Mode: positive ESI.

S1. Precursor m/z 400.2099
strong (>30%): 184.074 [C5H15NO4P+] 104.107 [C5H14NO+]
medium (5-30%): 400.210 [C16H35NO8P+ (precursor)] 382.200 [C16H33NO7P+ (H2O lost)] 125.000 [C2H6O4P+] 86.097 [C5H12N+]
weak (<5%): 217.144 [C11H21O4+] 70.065 [C4H8N+]
Call: Tentatively the lipid LPC 8:0;O (C16H34NO8P, [M+H]+). Eluted at 222 s.

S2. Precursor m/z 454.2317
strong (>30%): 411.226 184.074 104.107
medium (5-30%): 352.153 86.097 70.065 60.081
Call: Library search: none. Candidate ion formulas, none certain: C23H33N3NaO5+, score 0.14. Mass differences fit HNCO to 411.226. By mass alone: 104.107 C5H14NO+, 86.097 C5H12N+, 70.065 C4H8N+, 60.081 C3H10N+. Eluted at 222 s.

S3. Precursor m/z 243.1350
strong (>30%): 197.129 [C10H17N2O2+ (CH2O2 lost)] 132.102 [C6H14NO2+] 86.097 [C5H12N+] 84.045 [C4H6NO+]
medium (5-30%): 243.133 [C11H19N2O4+ (precursor)] 141.066 [C6H9N2O2+] 129.066 [C5H9N2O2+]
Call: Likely formula C11H18N2O4 ([M+H]+, ion C11H19N2O4+). Eluted at 231 s.
Chance of each structure for C11H18N2O4 [M+H]+: 3-(5-butan-2-yl-3,6-dioxopiperazin-2-yl)propanoic acid, CCC(C)C1NC(=O)C(CCC(=O)O)NC1=O 0.05; PyroglutamylIsoleucine, CCC(C)C(NC(=O)C1CCC(=O)N1)C(=O)O 0.05; Pyroglutamylleucine, CC(C)CC(NC(=O)C1CCC(=O)N1)C(=O)O 0.05; other 0.85

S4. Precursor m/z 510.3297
strong (>30%): 312.192 [C15H26N3O4+] 197.129 [C10H17N2O2+] 169.134 [C9H17N2O+] 116.071 [C5H10NO2+] 70.066 [C4H8N+]
medium (5-30%): 395.267 296.198 [C15H26N3O3+] 215.140 [C10H19N2O3+] 199.144 [C10H19N2O2+] 171.149 [C9H19N2O+] 72.081 [C4H10N+]
Call: [M+H]+ of C25H43N5O6; probably CC(C)C(N)C(=O)NC(C(=O)N1CCCC1C(=O)NC(C(=O)N1CCCC1C(=O)O)C(C)C)C(C)C or a near isomer. Eluted at 239 s.
Chance of each structure for C25H43N5O6 [M+H]+: CC(C)C(N)C(=O)NC(C(=O)N1CCCC1C(=O)NC(C(=O)N1CCCC1C(=O)O)C(C)C)C(C)C 0.73; other 0.27

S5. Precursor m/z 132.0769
strong (>30%): 132.077 [C4H10N3O2+ (precursor)] 90.055 [C3H8NO2+ (CH2N2 lost)]
medium (5-30%): 86.097
Call: [M+H]+ of C4H9N3O2, probably Creatine, CN(CC(=O)O)C(=N)N. Eluted at 241 s.
Chance of each structure for C4H9N3O2 [M+H]+: Creatine, CN(CC(=O)O)C(=N)N 0.88; other 0.12

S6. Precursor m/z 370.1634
strong (>30%): 229.144 [C12H21O4+]
medium (5-30%): 352.152 [C14H27NO7P+ (H2O lost)] 334.142 [C14H25NO6P+ (2 H2O lost)] 309.110 [C12H22O7P+ (C2H7NO lost)] 180.139 [C11H18NO+] 173.118 [C9H17O3+] 155.108 [C9H15O2+] 155.011 [C3H8O5P+] 109.101 [C8H13+] 67.055 [C5H7+] 62.061 [C2H8NO+]
Call: Tentatively the lipid LPE 9:1;O (C14H28NO8P, [M+H]+). Eluted at 265 s.

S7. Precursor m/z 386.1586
strong (>30%): 245.139 [C12H21O5+] 227.128 [C12H19O4+]
medium (5-30%): 386.158 [C14H29NO9P+ (precursor)] 368.147 [C14H27NO8P+ (H2O lost)] 325.104 307.094 [C12H20O7P+ (C2H9NO2 lost)] 214.143 196.134 [C11H18NO2+] 189.112 [C9H17O4+] 171.102 [C9H15O3+] 153.091 [C9H13O2+] 125.096 [C8H13O+] 97.101 [C7H13+] 62.061 [C2H8NO+]
Call: Tentatively the lipid LPE 9:1;O2 (C14H28NO9P, [M+H]+). Eluted at 271 s.

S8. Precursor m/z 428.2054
strong (>30%): 184.074 [C5H15NO4P+] 104.107 [C5H14NO+]
medium (5-30%): 428.205 [C17H35NO9P+ (precursor)] 410.194 [C17H33NO8P+ (H2O lost)] 125.000 [C2H6O4P+] 86.097 [C5H12N+]
weak (<5%): 60.081 [C3H10N+]
Call: Likely the lipid LPC 9:1;O2 (C17H34NO9P, [M+H]+). Eluted at 273 s.

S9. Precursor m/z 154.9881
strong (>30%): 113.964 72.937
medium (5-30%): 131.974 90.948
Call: Reads as inorganic or metal-containing ion. Eluted at 276 s.

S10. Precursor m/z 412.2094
strong (>30%): 184.074 [C5H15NO4P+] 104.107 [C5H14NO+]
medium (5-30%): 412.210 [C17H35NO8P+ (precursor)] 125.000 [C2H6O4P+] 86.097 [C5H12N+]
weak (<5%): 84.081 [C5H10N+]
Call: Tentatively the lipid LPC 9:1;O (C17H34NO8P, [M+H]+). Eluted at 278 s.

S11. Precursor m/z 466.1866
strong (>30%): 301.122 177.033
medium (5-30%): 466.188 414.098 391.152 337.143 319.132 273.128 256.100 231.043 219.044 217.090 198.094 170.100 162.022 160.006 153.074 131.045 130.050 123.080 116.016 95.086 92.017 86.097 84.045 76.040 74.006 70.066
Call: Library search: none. Candidate ion formulas, none certain: C18H32N3O9S+, score 0.12. By mass alone: 130.050 C5H8NO3+, 123.080 C8H11O+, 95.086 C7H11+, 86.097 C5H12N+, 84.045 C4H6NO+, 76.040 C2H6NO2+, 70.066 C4H8N+. Eluted at 279 s.

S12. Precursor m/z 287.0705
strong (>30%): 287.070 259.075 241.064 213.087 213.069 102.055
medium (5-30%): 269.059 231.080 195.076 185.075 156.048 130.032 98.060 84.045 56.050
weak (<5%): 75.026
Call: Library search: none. Candidate ion formulas, none certain: C11H15N2O5S+, score 0.78. If right, neutral C11H14N2O5S, [M+H]+. Under C11H15N2O5S+: fragments: 269.059 C11H13N2O4S+, 259.075 C10H15N2O4S+, 241.064 C10H13N2O3S+, 231.080 C9H15N2O3S+, 213.087 C9H13N2O4+, 213.069 C9H13N2O2S+, 195.076 C9H11N2O3+, 185.075 C8H13N2OS+, 156.048 C7H10NOS+, 130.032 C5H8NOS+, 102.055 C4H8NO2+, 98.060 C5H8NO+, 84.045 C4H6NO+, 75.026 C3H7S+, 56.050 C3H6N+. Mass differences fit CO to 259.075, CH2O2 to 241.064, C2H2O3 to 213.069. Eluted at 280 s.

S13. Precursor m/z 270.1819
strong (>30%): 238.155 [C12H20N3O2+ (CH4O lost)]
medium (5-30%): 192.150 [C11H18N3+ (C2H6O3 lost)] 182.093 [C8H12N3O2+ (C5H12O lost)]
Call: Likely formula C13H23N3O3 ([M+H]+, ion C13H24N3O3+). Eluted at 286 s.

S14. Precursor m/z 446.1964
strong (>30%): 308.091 [C10H18N3O6S+] 179.049 162.022 [C5H8NO3S+] 139.112 [C9H15O+] 76.022 [C2H6NS+]
medium (5-30%): 245.059 233.059 144.012 [C5H6NO2S+] 142.033 [C6H8NOS+] 130.050 [C5H8NO3+] 116.016 [C4H6NOS+] 93.070 [C7H9+] 86.097 [C5H12N+] 84.045 [C4H6NO+] 83.049 [C5H7O+] 70.065 [C4H8N+]
weak (<5%): 215.048 187.054 129.102 [C6H13N2O+] 121.101 [C9H13+] 79.055 [C6H7+]
Call: Likely formula C19H31N3O7S ([M+H]+, ion C19H32N3O7S+). Eluted at 301 s.
Chance of each structure: GSHNA, CCCCCC1OC(O)CC1SCC(NC(=O)CCC(N)C(=O)O)C(=O)NCC(=O)O as [M+H-H2O]+ 0.06; CCCCC=CC(CC=O)SCC(NC(=O)CCC(N)C(=O)O)C(=O)NCC(=O)O as [M+H]+ 0.04; 4-hydroxynonenal glutathione, CCCCCC(O)C(CC=O)SCC(NC(=O)CCC(N)C(=O)O)C(=O)NCC(=O)O as [M+H-H2O]+ 0.03; other 0.87

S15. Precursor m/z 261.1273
strong (>30%): 261.127 [C11H21N2O3S+ (precursor)] 244.100 [C11H18NO3S+ (NH3 lost)] 158.118 [C8H16NO2+] 158.100 [C8H16NS+] 100.112 [C6H14N+]
medium (5-30%): 162.022 [C5H8NO3S+ (C6H13N lost)] 144.011 [C5H6NO2S+] 141.073 [C8H13S+] 130.050 [C5H8NO3+] 116.053 [C5H10NS+] 116.017 [C4H6NOS+] 115.058 [C6H11S+] 112.112 [C7H14N+] 112.039 [C5H6NO2+] 84.045 [C4H6NO+] 83.086 [C6H11+] 81.070 [C6H9+] 55.055 [C4H7+]
Call: Tentatively 2-[(2-pentyl-1,3-thiazolidine-4-carbonyl)amino]acetic acid, CCCCCC1NC(C(=O)NCC(=O)O)CS1 or a related isomer (C11H20N2O3S, [M+H]+). Eluted at 313 s.
Chance of each structure for C11H20N2O3S [M+H]+: 2-[(2-pentyl-1,3-thiazolidine-4-carbonyl)amino]acetic acid, CCCCCC1NC(C(=O)NCC(=O)O)CS1 0.66; other 0.34

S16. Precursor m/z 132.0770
strong (>30%): 132.077 [C4H10N3O2+ (precursor)] 90.055 [C3H8NO2+ (CH2N2 lost)] 86.097
medium (5-30%): 88.004
Call: [M+H]+ of C4H9N3O2, probably Creatine, CN(CC(=O)O)C(=N)N. Eluted at 315 s.
Chance of each structure for C4H9N3O2 [M+H]+: Creatine, CN(CC(=O)O)C(=N)N 0.88; other 0.12

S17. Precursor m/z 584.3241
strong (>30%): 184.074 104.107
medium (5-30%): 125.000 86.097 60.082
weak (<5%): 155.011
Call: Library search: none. No confident formula. By mass alone: 104.107 C5H14NO+, 86.097 C5H12N+. Eluted at 335 s.

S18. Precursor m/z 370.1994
strong (>30%): 184.074 [C5H15NO4P+] 104.107 [C5H14NO+]
medium (5-30%): 370.199 [C15H33NO7P+ (precursor)] 352.189 [C15H31NO6P+ (H2O lost)] 187.133 [C10H19O3+] 86.097 [C5H12N+]
Call: Likely formula C15H32NO7P ([M+H]+, ion C15H33NO7P+). Eluted at 335 s.

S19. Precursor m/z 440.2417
strong (>30%): 184.074 [C5H15NO4P+] 104.107 [C5H14NO+]
medium (5-30%): 440.242 [C19H39NO8P+ (precursor)] 422.229 [C19H37NO7P+ (H2O lost)] 125.000 [C2H6O4P+] 86.097 [C5H12N+]
weak (<5%): 60.081 [C3H10N+]
Call: Tentatively the lipid PC 11:0 (C19H38NO8P, [M+H]+). Eluted at 338 s.

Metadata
Acquired on: Q Exactive
This injection: extract: methanol-water 1:1; material: Beef; method: reverse phase C18, positive ESI, Q Exactive
Data set: Burger ingredients common human diet
Accession: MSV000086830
